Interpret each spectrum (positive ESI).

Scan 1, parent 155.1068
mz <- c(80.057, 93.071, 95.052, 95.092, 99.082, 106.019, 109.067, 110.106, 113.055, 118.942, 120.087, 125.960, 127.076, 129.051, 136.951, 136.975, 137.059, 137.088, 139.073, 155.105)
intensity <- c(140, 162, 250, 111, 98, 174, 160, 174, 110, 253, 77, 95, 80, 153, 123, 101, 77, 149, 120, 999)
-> Tentative composition C9H15O2+. Observed at 96 s.

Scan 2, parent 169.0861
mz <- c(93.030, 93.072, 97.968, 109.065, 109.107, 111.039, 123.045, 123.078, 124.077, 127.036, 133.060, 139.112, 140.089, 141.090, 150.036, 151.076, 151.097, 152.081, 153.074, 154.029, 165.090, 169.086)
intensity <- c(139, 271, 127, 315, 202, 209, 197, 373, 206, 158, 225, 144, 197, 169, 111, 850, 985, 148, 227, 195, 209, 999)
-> Likely formula C9H12O3 ([M+H]+, ion C9H13O3+). Observed at 96 s.

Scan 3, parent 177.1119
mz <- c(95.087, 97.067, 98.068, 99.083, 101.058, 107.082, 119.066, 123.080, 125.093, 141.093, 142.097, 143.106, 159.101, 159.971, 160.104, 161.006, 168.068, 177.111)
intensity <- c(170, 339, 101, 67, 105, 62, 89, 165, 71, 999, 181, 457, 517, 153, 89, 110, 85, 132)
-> Composition C8H17O4+; not identified further. This scan alone may not settle the call. Observed at 65 s.

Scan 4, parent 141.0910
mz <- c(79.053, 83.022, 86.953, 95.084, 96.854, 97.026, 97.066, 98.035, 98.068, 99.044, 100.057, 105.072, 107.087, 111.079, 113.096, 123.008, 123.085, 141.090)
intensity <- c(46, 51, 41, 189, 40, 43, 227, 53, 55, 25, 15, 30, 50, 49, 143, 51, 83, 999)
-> Composition C8H13O2+; not identified further. This scan alone may not settle the call. Observed at 99 s.

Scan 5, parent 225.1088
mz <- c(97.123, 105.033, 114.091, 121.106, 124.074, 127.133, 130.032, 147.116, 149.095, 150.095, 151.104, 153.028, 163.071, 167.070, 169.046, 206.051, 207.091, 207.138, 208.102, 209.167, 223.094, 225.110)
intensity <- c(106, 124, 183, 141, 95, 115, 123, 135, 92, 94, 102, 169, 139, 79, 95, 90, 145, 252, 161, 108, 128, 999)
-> Tentative composition C10H18NaO4+. Observed at 63 s.

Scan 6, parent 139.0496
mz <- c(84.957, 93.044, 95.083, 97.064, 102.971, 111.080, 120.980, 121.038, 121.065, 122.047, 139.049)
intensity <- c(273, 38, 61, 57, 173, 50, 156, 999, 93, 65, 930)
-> Composition C6H7N2O2+; not identified further. This scan alone may not settle the call. Observed at 55 s.

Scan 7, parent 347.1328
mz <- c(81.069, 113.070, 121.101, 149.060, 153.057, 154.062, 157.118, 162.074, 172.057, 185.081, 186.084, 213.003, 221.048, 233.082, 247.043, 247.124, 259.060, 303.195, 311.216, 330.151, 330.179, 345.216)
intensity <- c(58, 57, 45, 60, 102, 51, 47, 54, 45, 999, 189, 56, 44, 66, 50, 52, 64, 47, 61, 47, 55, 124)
annotation <- c(NA, NA, "C9H13+", "C9H9O2+", NA, NA, NA, NA, NA, "C9H13O4+", NA, NA, NA, "C13H13O4+", NA, NA, "C14H11O5+ loss of CH12O4", NA, NA, NA, NA, NA)
-> Tentative composition C15H23O9+. Observed at 100 s.

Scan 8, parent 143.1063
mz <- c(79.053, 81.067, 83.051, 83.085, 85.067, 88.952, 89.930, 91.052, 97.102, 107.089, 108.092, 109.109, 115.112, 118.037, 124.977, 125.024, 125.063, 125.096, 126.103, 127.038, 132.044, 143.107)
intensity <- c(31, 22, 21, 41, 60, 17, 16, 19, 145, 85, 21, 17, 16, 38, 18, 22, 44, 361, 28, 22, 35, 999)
annotation <- c(NA, NA, NA, "C6H11+ loss of C2H4O2", NA, NA, NA, NA, "C7H13+ loss of CH2O2", NA, NA, NA, "C7H15O+ loss of CO", NA, NA, NA, NA, "C8H13O+ loss of H2O", NA, NA, NA, "C8H15O2+ (precursor)")
-> Likely formula C8H14O2 ([M+H]+, ion C8H15O2+). This scan alone may not settle the call. Observed at 53 s.
Ranked candidates for C8H14O2 [M+H]+: 0.09 gamma-Octanolactone, CCCCC1CCC(=O)O1 | 0.04 3,6-Octanedione, CCC(=O)CCC(=O)CC | 0.03 6-methylheptane-2,5-dione, CC(=O)CCC(=O)C(C)C | 0.03 3-methylheptane-2,6-dione, CC(=O)CCC(C)C(C)=O | 0.03 2,5-Octanedione, CCCC(=O)CCC(C)=O | 0.78 not listed

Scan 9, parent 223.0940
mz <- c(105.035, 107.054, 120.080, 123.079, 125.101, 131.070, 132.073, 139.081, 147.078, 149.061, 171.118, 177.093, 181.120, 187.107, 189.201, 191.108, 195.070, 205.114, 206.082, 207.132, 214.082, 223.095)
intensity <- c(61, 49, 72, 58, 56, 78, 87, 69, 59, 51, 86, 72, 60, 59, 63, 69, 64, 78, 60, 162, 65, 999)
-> No confident match or formula. Observed at 72 s.

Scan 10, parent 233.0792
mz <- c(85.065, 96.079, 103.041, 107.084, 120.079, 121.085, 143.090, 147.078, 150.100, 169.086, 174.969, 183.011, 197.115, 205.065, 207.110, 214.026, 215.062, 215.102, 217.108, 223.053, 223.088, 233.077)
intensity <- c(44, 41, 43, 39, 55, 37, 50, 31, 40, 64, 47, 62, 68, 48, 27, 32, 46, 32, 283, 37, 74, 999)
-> Losses from the precursor: C3H2O3 to 147.078. Low-mass fragments fit 121.085 C5H13O3+. Observed at 73 s.

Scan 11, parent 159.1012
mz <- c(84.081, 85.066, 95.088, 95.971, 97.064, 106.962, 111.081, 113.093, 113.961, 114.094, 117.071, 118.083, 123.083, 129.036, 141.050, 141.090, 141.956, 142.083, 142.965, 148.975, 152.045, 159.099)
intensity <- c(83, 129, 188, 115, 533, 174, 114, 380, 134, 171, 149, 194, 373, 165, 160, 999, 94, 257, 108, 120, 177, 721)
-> Losses from the precursor: H2O to 141.090. Low-mass fragments fit 85.066 C5H9O+, 84.081 C5H10N+. Observed at 67 s.

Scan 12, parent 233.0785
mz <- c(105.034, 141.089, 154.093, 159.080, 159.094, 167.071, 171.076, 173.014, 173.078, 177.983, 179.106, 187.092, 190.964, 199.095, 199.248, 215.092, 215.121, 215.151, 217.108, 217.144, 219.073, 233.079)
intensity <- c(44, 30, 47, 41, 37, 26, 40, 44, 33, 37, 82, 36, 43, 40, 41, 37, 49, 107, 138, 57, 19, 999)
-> Tentative composition C11H14NaO4+. Another ion of the same compound would help confirm this. Observed at 99 s.

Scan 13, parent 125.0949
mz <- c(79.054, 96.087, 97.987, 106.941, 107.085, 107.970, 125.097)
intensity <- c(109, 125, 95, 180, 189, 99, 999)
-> Tentative composition C8H13O+. This scan alone may not settle the call. Observed at 59 s.

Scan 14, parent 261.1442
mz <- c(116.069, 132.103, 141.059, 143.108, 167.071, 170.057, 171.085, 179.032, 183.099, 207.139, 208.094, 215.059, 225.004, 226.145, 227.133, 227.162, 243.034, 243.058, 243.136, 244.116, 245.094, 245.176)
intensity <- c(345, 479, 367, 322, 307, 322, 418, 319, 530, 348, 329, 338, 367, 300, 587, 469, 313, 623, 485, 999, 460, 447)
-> Losses from the precursor: C6H6 to 183.099, C5H7NO3 to 132.103. Low-mass fragments fit 132.103 C6H14NO2+. Observed at 57 s.

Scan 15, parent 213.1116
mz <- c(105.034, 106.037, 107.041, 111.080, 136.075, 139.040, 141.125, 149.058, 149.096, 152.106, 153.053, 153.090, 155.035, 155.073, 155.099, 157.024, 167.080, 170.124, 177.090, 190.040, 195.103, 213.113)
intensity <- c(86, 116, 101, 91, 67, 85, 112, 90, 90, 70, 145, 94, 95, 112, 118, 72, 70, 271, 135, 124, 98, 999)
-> Tentative composition C11H17O4+. Observed at 94 s.

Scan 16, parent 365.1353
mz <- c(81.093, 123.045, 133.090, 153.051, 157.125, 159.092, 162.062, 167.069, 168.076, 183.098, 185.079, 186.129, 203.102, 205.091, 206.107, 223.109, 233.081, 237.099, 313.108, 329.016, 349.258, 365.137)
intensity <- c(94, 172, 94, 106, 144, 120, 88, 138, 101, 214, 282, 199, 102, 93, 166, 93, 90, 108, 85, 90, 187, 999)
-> Composition C20H22NaO5+; not identified further. Another ion of the same compound would help confirm this. Observed at 91 s.

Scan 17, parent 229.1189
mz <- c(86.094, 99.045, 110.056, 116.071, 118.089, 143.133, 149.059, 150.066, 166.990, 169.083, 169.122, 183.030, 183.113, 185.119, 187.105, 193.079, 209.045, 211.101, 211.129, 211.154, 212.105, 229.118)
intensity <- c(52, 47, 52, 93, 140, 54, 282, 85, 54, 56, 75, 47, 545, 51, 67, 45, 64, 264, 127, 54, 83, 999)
annotation <- c(NA, "C5H7O2+", NA, "C5H10NO2+", NA, NA, "C9H9O2+ loss of CH8N2O2", "C9H10O2+•", NA, NA, NA, NA, "C9H15N2O2+ loss of CH2O2", NA, NA, NA, NA, NA, NA, NA, NA, "C10H17N2O4+ (precursor)")
-> Likely formula C10H16N2O4 ([M+H]+, ion C10H17N2O4+). This scan alone may not settle the call. Observed at 83 s.
Ranked candidates for C10H16N2O4 [M+H]+: 0.39 Pyroglutamylvaline, CC(C)C(NC(=O)C1CCC(=O)N1)C(=O)O | 0.61 not listed

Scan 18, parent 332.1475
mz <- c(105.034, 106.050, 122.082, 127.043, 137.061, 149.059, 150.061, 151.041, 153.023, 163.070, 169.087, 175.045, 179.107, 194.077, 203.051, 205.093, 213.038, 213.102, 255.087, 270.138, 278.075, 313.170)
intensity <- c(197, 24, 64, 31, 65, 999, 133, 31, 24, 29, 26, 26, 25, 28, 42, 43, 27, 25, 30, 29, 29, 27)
annotation <- c("C7H5O+ benzoyl", NA, NA, NA, "C8H9O2+", "C9H9O2+", NA, NA, NA, NA, NA, NA, NA, NA, NA, NA, NA, NA, NA, NA, NA, NA)
-> [M+NH4]+ of C18H18O5, probably Diethylene glycol dibenzoate, O=C(OCCOCCOC(=O)c1ccccc1)c1ccccc1. Observed at 53 s.
Ranked candidates for C18H18O5 [M+NH4]+: 0.71 Diethylene glycol dibenzoate, O=C(OCCOCCOC(=O)c1ccccc1)c1ccccc1 | 0.29 not listed

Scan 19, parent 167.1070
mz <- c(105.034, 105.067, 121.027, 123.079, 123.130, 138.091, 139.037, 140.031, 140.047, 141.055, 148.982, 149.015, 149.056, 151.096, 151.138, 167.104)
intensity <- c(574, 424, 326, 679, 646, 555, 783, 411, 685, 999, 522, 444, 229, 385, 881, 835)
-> Likely formula C10H14O2 ([M+H]+, ion C10H15O2+). Observed at 93 s.

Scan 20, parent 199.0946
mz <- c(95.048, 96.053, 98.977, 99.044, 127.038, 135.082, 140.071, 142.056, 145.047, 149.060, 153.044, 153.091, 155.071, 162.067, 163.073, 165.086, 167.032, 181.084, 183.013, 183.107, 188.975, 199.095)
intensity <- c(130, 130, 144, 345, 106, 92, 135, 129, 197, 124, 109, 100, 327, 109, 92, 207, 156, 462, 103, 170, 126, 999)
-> Composition C10H15O4+; not identified further. This scan alone may not settle the call. Observed at 56 s.

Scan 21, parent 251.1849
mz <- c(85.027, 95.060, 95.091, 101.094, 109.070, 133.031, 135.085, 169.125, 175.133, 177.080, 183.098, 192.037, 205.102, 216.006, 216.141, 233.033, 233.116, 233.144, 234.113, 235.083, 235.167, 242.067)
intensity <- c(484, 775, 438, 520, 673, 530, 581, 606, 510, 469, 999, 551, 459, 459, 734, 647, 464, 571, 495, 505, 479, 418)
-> Low-mass fragments fit 95.060 C5H7N2+. Observed at 75 s.

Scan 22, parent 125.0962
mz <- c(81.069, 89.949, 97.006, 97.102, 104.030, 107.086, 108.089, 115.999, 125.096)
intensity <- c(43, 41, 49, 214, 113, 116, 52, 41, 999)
annotation <- c("C6H9+ loss of C2H4O", NA, NA, "C7H13+ loss of CO", NA, "C8H11+ loss of H2O", NA, NA, "C8H13O+ (precursor)")
-> Tentative composition C8H13O+. This scan alone may not settle the call. Observed at 57 s.
Ranked candidates for C8H12O [M+H]+: 0.19 2,3-Dimethyl-2-cyclohexen-1-one, CC1=C(C)C(=O)CCC1 | 0.07 3,5,5-trimethyl-2-cyclopenten-1-one, CC1=CC(=O)C(C)(C)C1 | 0.03 2-ethyl-3-methylcyclopent-2-en-1-one, CCC1=C(C)CCC1=O | 0.71 not listed

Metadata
Study organism: Homo sapiens
Mass spectrometer: maXis
Preparation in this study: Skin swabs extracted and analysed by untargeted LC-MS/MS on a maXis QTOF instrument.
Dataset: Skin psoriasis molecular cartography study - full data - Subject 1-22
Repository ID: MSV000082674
